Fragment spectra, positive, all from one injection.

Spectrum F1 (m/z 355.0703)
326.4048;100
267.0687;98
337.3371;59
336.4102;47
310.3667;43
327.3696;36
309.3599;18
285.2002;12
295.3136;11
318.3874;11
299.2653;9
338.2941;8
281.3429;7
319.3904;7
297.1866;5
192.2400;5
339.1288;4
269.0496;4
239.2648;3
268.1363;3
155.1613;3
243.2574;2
Likely siloxane background ion. This scan alone may not settle the call. tR 1957 s.

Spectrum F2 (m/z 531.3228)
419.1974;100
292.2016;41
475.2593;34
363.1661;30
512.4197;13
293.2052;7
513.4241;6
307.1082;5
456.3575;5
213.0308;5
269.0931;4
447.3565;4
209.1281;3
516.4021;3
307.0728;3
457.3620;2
Best ion formula, uncertain: C31H48O5P+. tR 1957 s.
Fragment ions: 213.0308 C9H10O4P+ | 307.1082 C16H20O4P+ | 419.1974 C23H32O5P+ | 475.2593 C27H40O5P+ (loss of C4H8)

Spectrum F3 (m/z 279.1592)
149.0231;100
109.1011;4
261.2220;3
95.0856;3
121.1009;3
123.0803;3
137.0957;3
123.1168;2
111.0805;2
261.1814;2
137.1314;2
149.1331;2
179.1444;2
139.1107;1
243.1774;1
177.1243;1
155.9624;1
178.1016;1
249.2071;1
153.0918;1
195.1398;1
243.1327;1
Tentatively Dibutyl phthalate, CCCCOC(=O)c1ccccc1C(=O)OCCCC or a related isomer (C16H22O4, [M+H]+). Likely class: Benzene and substituted derivatives. tR 1962 s.
Fragment ions: 109.1011 C8H13+ | 149.0231 C8H5O3+
Structure candidates for C16H22O4 [M+H]+, most likely first: Dibutyl phthalate, CCCCOC(=O)c1ccccc1C(=O)OCCCC (0.50) | Diisobutyl phthalate, CC(C)COC(=O)c1ccccc1C(=O)OCC(C)C (0.07) | MEHP, CCCCC(CC)COC(=O)c1ccccc1C(=O)O (0.05) | something else (0.38)

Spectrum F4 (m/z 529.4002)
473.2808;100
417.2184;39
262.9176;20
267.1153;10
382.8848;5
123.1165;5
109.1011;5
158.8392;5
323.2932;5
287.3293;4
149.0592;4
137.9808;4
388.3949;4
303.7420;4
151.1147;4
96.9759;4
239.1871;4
Best ion formula, uncertain: C32H53N2O4+. This scan alone may not settle the call. tR 1965 s.

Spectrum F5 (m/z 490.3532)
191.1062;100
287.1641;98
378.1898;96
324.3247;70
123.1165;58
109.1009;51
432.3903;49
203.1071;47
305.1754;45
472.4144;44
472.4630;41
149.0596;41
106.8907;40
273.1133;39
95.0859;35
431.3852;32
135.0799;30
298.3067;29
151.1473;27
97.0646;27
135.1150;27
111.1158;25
Best ion formula, uncertain: C29H48NO5+. tR 1967 s.
Fragment ions: 95.0859 C7H11+ | 97.0646 C6H9O+ | 109.1009 C8H13+ | 111.1158 C8H15+ | 123.1165 C9H15+ | 135.0799 C9H11O+ | 149.0596 C9H9O2+ | 151.1473 C11H19+ | 191.1062 C12H15O2+ | 203.1071 C13H15O2+ | 287.1641 C18H23O3+ | 305.1754 C18H25O4+ | 324.3247 C21H42NO+

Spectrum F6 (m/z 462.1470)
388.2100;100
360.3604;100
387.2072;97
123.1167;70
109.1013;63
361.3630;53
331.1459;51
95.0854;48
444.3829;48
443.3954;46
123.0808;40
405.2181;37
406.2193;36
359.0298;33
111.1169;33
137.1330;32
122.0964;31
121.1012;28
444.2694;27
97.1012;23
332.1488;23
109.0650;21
Best ion formula, uncertain: C22H30ClNNaO4S+. tR 1968 s.

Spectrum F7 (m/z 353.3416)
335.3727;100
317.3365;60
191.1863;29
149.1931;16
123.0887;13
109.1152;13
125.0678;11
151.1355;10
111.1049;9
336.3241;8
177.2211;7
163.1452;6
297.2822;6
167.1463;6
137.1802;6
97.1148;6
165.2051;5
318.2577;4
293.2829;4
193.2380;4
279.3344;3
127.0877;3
Composition C23H45O2+; not identified further. This scan alone may not settle the call. Some main peaks are unassigned, so the spectrum may be mixed. tR 1973 s.

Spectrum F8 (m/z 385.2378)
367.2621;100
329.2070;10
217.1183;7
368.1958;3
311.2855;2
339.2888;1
Composition C24H33O4+; not identified further. This scan alone may not settle the call. Some main peaks are unassigned, so the spectrum may be mixed. tR 1974 s.

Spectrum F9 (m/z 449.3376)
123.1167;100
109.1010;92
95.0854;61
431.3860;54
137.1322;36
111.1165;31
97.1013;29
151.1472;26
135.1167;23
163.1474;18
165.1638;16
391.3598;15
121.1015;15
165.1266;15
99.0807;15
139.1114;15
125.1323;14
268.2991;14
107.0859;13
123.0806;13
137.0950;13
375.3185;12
Ranked ion formulas (unconfirmed): C26H45N2O4+ (89% of fragment height). The first would be C26H44N2O4 as [M+H]+. Assuming C26H45N2O4+: assigned ions: 268.2991 C18H38N+, 165.1638 C12H21+, 165.1266 C11H17O+, 163.1474 C12H19+, 151.1472 C11H19+, 139.1114 C9H15O+, 137.1322 C10H17+, 137.0950 C9H13O+, 135.1167 C10H15+, 125.1323 C9H17+, 123.1167 C9H15+, 123.0806 C8H11O+, 121.1015 C9H13+, 111.1165 C8H15+, 109.1010 C8H13+, 107.0859 C8H11+, 99.0807 C6H11O+, 97.1013 C7H13+, 95.0854 C7H11+. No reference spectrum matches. tR 1978 s.

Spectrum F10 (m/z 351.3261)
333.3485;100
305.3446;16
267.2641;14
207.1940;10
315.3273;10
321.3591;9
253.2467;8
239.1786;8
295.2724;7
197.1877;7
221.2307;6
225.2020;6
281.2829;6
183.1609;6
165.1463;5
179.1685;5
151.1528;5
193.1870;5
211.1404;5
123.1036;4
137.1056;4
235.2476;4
Composition C23H43O2+; not identified further. This scan alone may not settle the call. Some main peaks are unassigned, so the spectrum may be mixed. tR 1993 s.

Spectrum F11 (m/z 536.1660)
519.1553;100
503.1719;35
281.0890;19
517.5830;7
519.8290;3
Likely siloxane background ion. This scan alone may not settle the call. tR 1997 s.

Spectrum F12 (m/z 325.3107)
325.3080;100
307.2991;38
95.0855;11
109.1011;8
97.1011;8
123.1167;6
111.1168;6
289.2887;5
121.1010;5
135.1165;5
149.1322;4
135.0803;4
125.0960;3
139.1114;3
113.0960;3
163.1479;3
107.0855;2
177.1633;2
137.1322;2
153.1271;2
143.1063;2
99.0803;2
Likely formula C21H40O2 ([M+H]+, ion C21H41O2+). Likely class: Fatty Acyls. tR 2008 s.
Fragment ions: 95.0855 C7H11+ | 97.1011 C7H13+ | 99.0803 C6H11O+ | 107.0855 C8H11+ | 109.1011 C8H13+ | 111.1168 C8H15+ | 113.0960 C7H13O+ | 121.1010 C9H13+ | 123.1167 C9H15+ | 125.0960 C8H13O+ | 135.1165 C10H15+ | 137.1322 C10H17+ | 139.1114 C9H15O+ | 143.1063 C8H15O2+ | 149.1322 C11H17+ | 153.1271 C10H17O+ | 163.1479 C12H19+ | 177.1633 C13H21+ | 289.2887 C21H37+ (loss of 2 H2O) | 307.2991 C21H39O+ (loss of H2O) | 325.3080 C21H41O2+ (precursor)

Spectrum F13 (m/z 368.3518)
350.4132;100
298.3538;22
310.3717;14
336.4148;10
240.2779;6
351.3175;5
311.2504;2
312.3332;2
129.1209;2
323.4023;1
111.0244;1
Best ion formula, uncertain: C23H46NO2+. Some main peaks are unassigned, so the spectrum may be mixed. tR 2015 s.

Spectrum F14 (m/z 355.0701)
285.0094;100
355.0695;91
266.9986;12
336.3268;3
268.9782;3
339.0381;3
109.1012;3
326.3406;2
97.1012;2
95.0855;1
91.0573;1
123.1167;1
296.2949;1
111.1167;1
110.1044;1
Likely siloxane background ion. tR 2020 s.

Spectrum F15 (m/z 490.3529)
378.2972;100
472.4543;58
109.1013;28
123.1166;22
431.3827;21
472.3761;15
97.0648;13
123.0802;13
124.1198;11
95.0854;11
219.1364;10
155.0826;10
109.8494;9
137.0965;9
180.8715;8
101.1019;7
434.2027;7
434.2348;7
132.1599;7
Best ion formula, uncertain: C29H48NO5+. tR 2029 s.

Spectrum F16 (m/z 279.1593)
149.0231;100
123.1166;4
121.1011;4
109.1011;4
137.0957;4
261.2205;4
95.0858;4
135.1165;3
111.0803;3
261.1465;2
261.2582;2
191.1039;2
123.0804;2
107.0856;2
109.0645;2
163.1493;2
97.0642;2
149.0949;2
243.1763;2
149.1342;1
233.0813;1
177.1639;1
Likely formula C16H22O4 ([M+H]+, ion C16H23O4+). Likely class: Benzene and substituted derivatives. tR 2030 s.
Fragment ions: 109.1011 C8H13+ | 121.1011 C9H13+ | 123.1166 C9H15+ | 149.0231 C8H5O3+
Structure candidates for C16H22O4 [M+H]+, most likely first: Dibutyl phthalate, CCCCOC(=O)c1ccccc1C(=O)OCCCC (0.30) | Diisobutyl phthalate, CC(C)COC(=O)c1ccccc1C(=O)OCC(C)C (0.07) | MEHP, CCCCC(CC)COC(=O)c1ccccc1C(=O)O (0.05) | something else (0.58)

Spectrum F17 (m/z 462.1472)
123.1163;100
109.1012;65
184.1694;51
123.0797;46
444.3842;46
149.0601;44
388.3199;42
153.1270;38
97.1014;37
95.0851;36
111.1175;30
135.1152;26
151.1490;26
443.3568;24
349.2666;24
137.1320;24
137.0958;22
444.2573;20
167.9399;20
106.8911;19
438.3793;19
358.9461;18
Best ion formula, uncertain: C22H30ClNNaO4S+. tR 2034 s.
Fragment ions: 95.0851 C7H11+ | 97.1014 C7H13+ | 109.1012 C8H13+ | 111.1175 C8H15+ | 123.0797 C8H11O+ | 123.1163 C9H15+ | 137.0958 C9H13O+ | 137.1320 C10H17+ | 149.0601 C9H9O2+ | 151.1490 C11H19+ | 153.1270 C10H17O+ | 167.9399 C5H2ClNaOS+• | 184.1694 C11H22NO+
Structure candidates for C22H30ClNO4S [M+Na]+, most likely first: Cc1cc(Cl)ccc1S(=O)(=O)NCC1C2CCC(CC2)C1C=CCCCC(=O)O (0.38) | something else (0.62)

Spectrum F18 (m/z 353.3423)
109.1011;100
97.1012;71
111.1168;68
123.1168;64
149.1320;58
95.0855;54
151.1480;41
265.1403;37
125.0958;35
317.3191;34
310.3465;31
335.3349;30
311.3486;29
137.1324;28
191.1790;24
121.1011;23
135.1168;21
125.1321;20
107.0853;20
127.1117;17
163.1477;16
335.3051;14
Likely formula C23H44O2 ([M+H]+, ion C23H45O2+). tR 2036 s.
Fragment ions: 95.0855 C7H11+ | 97.1012 C7H13+ | 107.0853 C8H11+ | 109.1011 C8H13+ | 111.1168 C8H15+ | 121.1011 C9H13+ | 123.1168 C9H15+ | 125.0958 C8H13O+ | 125.1321 C9H17+ | 127.1117 C8H15O+ | 135.1168 C10H15+ | 137.1324 C10H17+ | 149.1320 C11H17+ | 151.1480 C11H19+ | 163.1477 C12H19+ | 191.1790 C14H23+ | 317.3191 C23H41+ (loss of 2 H2O)

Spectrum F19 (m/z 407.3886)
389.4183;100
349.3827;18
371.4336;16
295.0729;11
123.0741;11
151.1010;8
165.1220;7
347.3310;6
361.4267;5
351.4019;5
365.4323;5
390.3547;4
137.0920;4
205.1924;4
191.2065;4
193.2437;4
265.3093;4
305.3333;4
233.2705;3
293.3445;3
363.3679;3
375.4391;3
Composition C27H51O2+; not identified further. This scan alone may not settle the call. Some main peaks are unassigned, so the spectrum may be mixed. tR 2053 s.

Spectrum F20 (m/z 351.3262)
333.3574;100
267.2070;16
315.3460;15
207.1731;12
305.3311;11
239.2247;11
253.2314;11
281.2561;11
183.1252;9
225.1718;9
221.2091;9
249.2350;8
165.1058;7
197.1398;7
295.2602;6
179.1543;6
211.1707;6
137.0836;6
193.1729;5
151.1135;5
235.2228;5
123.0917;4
Composition C23H43O2+; not identified further. This scan alone may not settle the call. Some main peaks are unassigned, so the spectrum may be mixed. tR 2054 s.

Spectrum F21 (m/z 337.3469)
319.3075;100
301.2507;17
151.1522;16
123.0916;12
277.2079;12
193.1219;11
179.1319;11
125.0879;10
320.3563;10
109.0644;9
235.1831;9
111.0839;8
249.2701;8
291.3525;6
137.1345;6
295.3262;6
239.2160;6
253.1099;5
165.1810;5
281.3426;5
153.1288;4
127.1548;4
Best ion formula, uncertain: C23H45O+. This scan alone may not settle the call. Some main peaks are unassigned, so the spectrum may be mixed. tR 2060 s.

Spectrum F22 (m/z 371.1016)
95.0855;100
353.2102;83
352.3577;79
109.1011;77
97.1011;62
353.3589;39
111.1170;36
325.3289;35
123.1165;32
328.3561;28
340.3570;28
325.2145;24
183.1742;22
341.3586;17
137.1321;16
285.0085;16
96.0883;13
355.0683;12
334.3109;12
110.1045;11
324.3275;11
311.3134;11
Low-mass fragments fit 137.1321 C10H17+, 123.1165 C9H15+, 111.1170 C8H15+, 109.1011 C8H13+, 97.1011 C7H13+, 95.0855 C7H11+. No confident formula. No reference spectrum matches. tR 2063 s.

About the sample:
Organism or sample type: Homo sapiens
MS platform: LTQ Orbitrap Velos
Treatment: icMERS-CoV infection
Method: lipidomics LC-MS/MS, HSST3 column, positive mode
Time: 36 h
Material: primary lung fibroblasts
Project: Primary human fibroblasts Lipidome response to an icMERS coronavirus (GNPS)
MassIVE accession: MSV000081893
